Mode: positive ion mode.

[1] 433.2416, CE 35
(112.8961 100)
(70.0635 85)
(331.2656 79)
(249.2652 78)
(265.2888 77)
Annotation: Best ion formula, uncertain: C24H34NO6+. What was isolated is the M+1 isotope of that ion. Elutes at 21.0 min.

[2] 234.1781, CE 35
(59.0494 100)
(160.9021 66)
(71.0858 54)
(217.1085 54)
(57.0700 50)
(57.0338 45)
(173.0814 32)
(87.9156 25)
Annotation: The ion is C12H25O4+. What was isolated is the M+1 isotope of that ion. Estimated probability 0.95. The spectrum may be mixed. Elutes at 17.9 min.

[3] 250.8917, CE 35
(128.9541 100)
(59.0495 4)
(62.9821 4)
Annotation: Likely inorganic or metal-containing ion. Estimated probability 0.65. The spectrum may be mixed. Elutes at 7.3 min.

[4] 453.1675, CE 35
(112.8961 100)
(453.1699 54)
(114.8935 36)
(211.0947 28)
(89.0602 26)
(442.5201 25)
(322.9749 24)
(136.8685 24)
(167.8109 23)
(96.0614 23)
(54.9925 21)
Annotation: Best ion formula, uncertain: C24H30KO6+. This ion alone may not settle the call. Much of the strong signal is not assigned to this ion. The spectrum may be mixed. Elutes at 21.0 min.

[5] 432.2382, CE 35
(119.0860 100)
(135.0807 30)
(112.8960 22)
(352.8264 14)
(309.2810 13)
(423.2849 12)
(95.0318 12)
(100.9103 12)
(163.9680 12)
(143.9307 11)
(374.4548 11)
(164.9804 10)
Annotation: Best ion formula, uncertain: C24H34NO6+. A better scan would help confirm this. Estimated probability 0.71. Elutes at 21.1 min.
Peaks:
- m/z 135.0807 C9H11O+
- m/z 119.0860 C9H11+

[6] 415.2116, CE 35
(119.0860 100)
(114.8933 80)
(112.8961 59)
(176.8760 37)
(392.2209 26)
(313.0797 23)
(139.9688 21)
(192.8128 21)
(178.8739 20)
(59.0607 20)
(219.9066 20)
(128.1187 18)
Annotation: Best ion formula, uncertain: C24H31O6+. This ion alone may not settle the call. Much of the strong signal is not assigned to this ion. The spectrum may be mixed. Elutes at 21.0 min.

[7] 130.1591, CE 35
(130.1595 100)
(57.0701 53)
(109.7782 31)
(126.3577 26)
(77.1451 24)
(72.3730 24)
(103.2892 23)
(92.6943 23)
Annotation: The ion is C8H20N+. A better scan would help confirm this. Elutes at 21.0 min.

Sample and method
Species: Vibrio cholerae
Instrument: Thermo Fusion Orbitrap
Material: bacterial cells
Method: hilic pos
Strain: N16961 background
Title: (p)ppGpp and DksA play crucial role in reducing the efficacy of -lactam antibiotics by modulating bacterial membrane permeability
